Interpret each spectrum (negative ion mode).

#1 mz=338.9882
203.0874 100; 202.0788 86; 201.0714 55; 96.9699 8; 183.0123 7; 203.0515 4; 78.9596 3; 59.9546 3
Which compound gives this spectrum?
Tentative composition C6H13O12P2-. Some main peaks are unassigned, so the spectrum may be mixed. The spectrum may be mixed. tR 6.4 min. Collision energy 50.

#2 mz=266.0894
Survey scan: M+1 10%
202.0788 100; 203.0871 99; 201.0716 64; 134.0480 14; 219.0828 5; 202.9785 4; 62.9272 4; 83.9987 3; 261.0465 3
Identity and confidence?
Neutral losses: C5H8O4 to 134.0480. Tentative composition C10H12N5O4-. Some main peaks are unassigned, so the spectrum may be mixed. tR 6.3 min. Collision energy 50.

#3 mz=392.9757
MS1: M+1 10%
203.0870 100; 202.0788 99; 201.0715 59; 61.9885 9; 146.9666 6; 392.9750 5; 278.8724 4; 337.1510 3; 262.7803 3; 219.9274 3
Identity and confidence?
Candidate ion formulas, none certain: C18H11Cl2O4S-, score 0.21. tR 6.5 min. Collision energy 40.

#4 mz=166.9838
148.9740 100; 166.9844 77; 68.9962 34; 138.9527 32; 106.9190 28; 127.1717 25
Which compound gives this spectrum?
Likely inorganic or metal-containing ion. Estimated probability 0.65. tR 6.4 min. Collision energy 40.

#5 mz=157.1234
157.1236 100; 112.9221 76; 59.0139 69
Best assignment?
Ion C9H17O2-, likely [M-H]- of C9H18O2; structure open. The spectrum may be mixed. tR 6.3 min. Collision energy 40.

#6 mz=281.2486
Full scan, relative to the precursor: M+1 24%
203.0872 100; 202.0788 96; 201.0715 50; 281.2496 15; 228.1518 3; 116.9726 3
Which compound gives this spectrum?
Composition C18H33O2-; not identified further. Some main peaks are unassigned, so the spectrum may be mixed. tR 6.6 min. Collision energy 40.

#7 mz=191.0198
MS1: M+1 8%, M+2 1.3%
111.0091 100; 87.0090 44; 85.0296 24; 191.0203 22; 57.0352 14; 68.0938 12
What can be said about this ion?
Likely Citric acid, O=C(O)CC(O)(CC(=O)O)C(=O)O (C6H8O7, [M-H]-). Class: Carboxylic acids and derivatives. Estimated probability 0.80. tR 6.6 min. Collision energy 30.
Structure candidates for C6H8O7 [M-H]-, most likely first: Citric acid, O=C(O)CC(O)(CC(=O)O)C(=O)O, p=0.80; 2-(dioxiran-3-ylmethyl)-2-hydroxybutanedioic acid, O=C(O)CC(O)(CC1OO1)C(=O)O, p=0.06; 2-[(3R)-3,5,5-trihydroxy-2-oxooxolan-3-yl]acetic acid, O=C(O)CC1(O)CC(O)(O)OC1=O, p=0.05; none of these, p=0.09

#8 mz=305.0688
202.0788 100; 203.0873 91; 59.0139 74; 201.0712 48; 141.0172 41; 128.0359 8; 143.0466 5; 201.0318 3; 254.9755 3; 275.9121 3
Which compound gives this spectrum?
Likely multiply charged ion. This ion alone may not settle the call. Estimated probability 0.90. The spectrum may be mixed. tR 6.5 min. Collision energy 40.

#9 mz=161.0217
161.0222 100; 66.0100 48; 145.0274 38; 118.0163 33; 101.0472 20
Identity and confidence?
Neutral losses: HNCO to 118.0163. Ion C5HN6O-, likely [M-H]- of C5H2N6O; structure open. Estimated probability 0.77. The spectrum may be mixed. tR 6.4 min. Collision energy 40.

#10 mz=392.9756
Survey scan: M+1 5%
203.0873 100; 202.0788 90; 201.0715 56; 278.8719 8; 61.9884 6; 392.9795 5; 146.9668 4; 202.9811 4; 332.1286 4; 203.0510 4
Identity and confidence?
Candidate ion formulas, none certain: C18H11Cl2O4S-, score 0.16. tR 6.4 min. Collision energy 40.

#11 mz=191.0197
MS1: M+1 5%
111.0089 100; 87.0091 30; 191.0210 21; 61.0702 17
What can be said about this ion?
[M-H]- of C6H8O7; a weak lead is Citric acid, O=C(O)CC(O)(CC(=O)O)C(=O)O or something close to it. Estimated probability 0.53. tR 6.3 min. Collision energy 30.
Structure candidates for C6H8O7 [M-H]-, most likely first: Citric acid, O=C(O)CC(O)(CC(=O)O)C(=O)O, p=0.37; Glucaro-1,4-lactone, O=C1OC(C(O)C(=O)O)C(O)C1O, p=0.10; 4,5-dehydro-glucuronic acid, O=C(O)C1=C(O)C(O)C(O)C(O)O1, p=0.06; none of these, p=0.47

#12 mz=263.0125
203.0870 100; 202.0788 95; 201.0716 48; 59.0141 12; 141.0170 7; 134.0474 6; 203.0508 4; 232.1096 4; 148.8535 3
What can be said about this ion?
No annotation. The spectrum may be mixed. tR 6.4 min. Collision energy 40.

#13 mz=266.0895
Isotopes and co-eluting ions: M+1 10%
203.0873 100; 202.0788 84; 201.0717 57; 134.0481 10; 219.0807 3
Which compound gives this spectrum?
Neutral losses: C5H8O4 to 134.0481. Tentative composition C10H12N5O4-. Some main peaks are unassigned, so the spectrum may be mixed. tR 6.4 min. Collision energy 50.

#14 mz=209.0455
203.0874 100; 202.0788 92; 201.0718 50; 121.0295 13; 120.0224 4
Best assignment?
Ion C10H9O5-, likely [M-H]- of C10H10O5; structure open. Some main peaks are unassigned, so the spectrum may be mixed. The spectrum may be mixed. tR 6.5 min. Collision energy 40.

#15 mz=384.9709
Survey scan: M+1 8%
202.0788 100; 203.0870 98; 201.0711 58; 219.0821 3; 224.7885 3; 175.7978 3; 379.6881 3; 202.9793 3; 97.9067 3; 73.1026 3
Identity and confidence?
Candidate ion formulas, none certain: C16H11Cl2O5S-, score 0.24. tR 6.3 min. Collision energy 40.

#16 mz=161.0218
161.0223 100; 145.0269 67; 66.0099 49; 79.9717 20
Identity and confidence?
Tentative composition C5HN6O-. The spectrum may be mixed. tR 6.3 min. Collision energy 40.

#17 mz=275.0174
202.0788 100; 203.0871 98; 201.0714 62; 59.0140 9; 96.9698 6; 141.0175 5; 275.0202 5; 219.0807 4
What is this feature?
Composition C6H12O10P-; not identified further. Some main peaks are unassigned, so the spectrum may be mixed. The spectrum may be mixed. tR 6.6 min. Collision energy 30.

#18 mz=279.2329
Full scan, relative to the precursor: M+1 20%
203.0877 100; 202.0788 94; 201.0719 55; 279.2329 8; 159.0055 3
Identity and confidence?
Tentative composition C18H31O2-. Some main peaks are unassigned, so the spectrum may be mixed. tR 6.4 min. Collision energy 40.

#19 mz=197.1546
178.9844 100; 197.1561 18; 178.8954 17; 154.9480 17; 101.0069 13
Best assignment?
Tentative composition C12H21O2-. Some main peaks are unassigned, so the spectrum may be mixed. The spectrum may be mixed. tR 6.5 min. Collision energy 40.

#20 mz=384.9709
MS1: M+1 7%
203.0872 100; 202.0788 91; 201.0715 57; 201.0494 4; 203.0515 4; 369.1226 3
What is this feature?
Candidate ion formulas, none certain: C16H11Cl2O5S-, score 0.17. tR 6.4 min. Collision energy 40.

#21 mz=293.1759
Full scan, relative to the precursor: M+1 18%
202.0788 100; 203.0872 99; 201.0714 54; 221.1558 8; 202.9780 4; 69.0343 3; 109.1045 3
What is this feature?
Tentative composition C17H25O4-. Some main peaks are unassigned, so the spectrum may be mixed. tR 6.4 min. Collision energy 40.

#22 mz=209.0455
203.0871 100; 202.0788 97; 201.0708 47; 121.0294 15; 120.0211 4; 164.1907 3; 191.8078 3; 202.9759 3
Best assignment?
Ion C10H9O5-, likely [M-H]- of C10H10O5; structure open. Some main peaks are unassigned, so the spectrum may be mixed. The spectrum may be mixed. tR 6.4 min. Collision energy 40.

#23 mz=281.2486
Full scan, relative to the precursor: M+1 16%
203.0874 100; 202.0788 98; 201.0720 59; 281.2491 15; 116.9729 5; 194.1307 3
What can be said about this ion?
Composition C18H33O2-; not identified further. Some main peaks are unassigned, so the spectrum may be mixed. tR 6.3 min. Collision energy 40.

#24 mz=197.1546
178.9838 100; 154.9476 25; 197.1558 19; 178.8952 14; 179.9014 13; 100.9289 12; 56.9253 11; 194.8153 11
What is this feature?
Tentative composition C12H21O2-. Some main peaks are unassigned, so the spectrum may be mixed. The spectrum may be mixed. tR 6.3 min. Collision energy 40.

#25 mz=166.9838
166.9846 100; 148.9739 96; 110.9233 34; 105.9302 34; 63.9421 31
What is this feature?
Likely inorganic or metal-containing ion. Estimated probability 0.65. tR 6.3 min. Collision energy 40.

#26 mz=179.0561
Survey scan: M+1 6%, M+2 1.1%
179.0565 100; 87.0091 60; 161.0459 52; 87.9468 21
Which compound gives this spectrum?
Neutral losses: H2O to 161.0459. Ion C6H11O6-, likely [M-H]- of C6H12O6; structure open. Estimated probability 0.84. tR 6.4 min. Collision energy 30.
Structure candidates for C6H12O6 [M-H]-, most likely first: myo-Inositol, OC1C(O)C(O)C(O)C(O)C1O, p=0.34; 3-deoxy-arabino-hexonic acid, O=C(O)C(O)CC(O)C(O)CO, p=0.03; none of these, p=0.63

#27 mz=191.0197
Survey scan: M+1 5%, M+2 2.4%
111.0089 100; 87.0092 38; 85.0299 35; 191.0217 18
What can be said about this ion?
Likely Citric acid, O=C(O)CC(O)(CC(=O)O)C(=O)O (C6H8O7, [M-H]-). Class: Carboxylic acids and derivatives. Estimated probability 0.87. tR 6.4 min. Collision energy 30.
Structure candidates for C6H8O7 [M-H]-, most likely first: Citric acid, O=C(O)CC(O)(CC(=O)O)C(=O)O, p=0.87; none of these, p=0.13

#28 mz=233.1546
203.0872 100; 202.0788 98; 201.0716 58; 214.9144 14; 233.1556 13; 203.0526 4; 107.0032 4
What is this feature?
Tentative composition C15H21O2-. Some main peaks are unassigned, so the spectrum may be mixed. The spectrum may be mixed. tR 6.3 min. Collision energy 40.

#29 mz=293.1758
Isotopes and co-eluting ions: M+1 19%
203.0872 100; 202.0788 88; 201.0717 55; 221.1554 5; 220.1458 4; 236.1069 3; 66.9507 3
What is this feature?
Tentative composition C17H25O4-. Some main peaks are unassigned, so the spectrum may be mixed. tR 6.5 min. Collision energy 40.

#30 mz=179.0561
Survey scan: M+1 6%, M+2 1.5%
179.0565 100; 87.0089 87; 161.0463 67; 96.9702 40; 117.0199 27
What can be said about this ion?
Neutral losses: H2O to 161.0463. Ion C6H11O6-, likely [M-H]- of C6H12O6; structure open. Estimated probability 0.83. tR 6.4 min. Collision energy 30.
Structure candidates for C6H12O6 [M-H]-, most likely first: myo-Inositol, OC1C(O)C(O)C(O)C(O)C1O, p=0.37; none of these, p=0.63

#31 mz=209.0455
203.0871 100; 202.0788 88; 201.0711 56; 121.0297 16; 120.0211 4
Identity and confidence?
Tentative composition C10H9O5-. Some main peaks are unassigned, so the spectrum may be mixed. The spectrum may be mixed. tR 6.3 min. Collision energy 40.

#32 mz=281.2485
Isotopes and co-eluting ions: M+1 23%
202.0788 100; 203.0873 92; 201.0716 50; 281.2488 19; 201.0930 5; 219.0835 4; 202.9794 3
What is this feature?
Composition C18H33O2-; not identified further. Some main peaks are unassigned, so the spectrum may be mixed. tR 6.5 min. Collision energy 40.

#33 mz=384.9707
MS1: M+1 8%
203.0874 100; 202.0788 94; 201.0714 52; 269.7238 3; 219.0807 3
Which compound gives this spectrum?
Candidate ion formulas, none certain: C16H11Cl2O5S-, score 0.17. tR 6.6 min. Collision energy 40.

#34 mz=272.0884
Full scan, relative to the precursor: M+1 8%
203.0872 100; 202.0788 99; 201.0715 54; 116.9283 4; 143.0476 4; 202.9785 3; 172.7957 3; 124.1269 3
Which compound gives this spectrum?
Tentative composition C10H14N3O6-. The call may need more than this one scan. Some main peaks are unassigned, so the spectrum may be mixed. tR 6.5 min. Collision energy 40.

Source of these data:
Acquired on: Thermo Orbitrap Exploris 120
Study design: Intestinal epithelial cell-specific TIGAR knockout mice were compared with floxed control mice to test whether accumulation of 6-phosphogluconate and lactate seen in TIGAR-knockout cells is conserved in vivo. Colon tissue from three mice per genotype was analysed by untargeted metabolomics.
Preparation in this study: 25 mg colon homogenized in 80% methanol, extracted at -20°C, dried, reconstituted; HILIC (Atlantis BEH Z-HILIC) LC-MS on Orbitrap Exploris 120, negative ESI, m/z 70-1050; pooled QC.
Sample metadata: run type: pooled QC; method: QC scan range m/z 150-400; chromatography: HILIC; Atlantis Premier BEH Z-HILIC Column (2.1 × 100 mm, 1.7 μm); material: Colon
Project: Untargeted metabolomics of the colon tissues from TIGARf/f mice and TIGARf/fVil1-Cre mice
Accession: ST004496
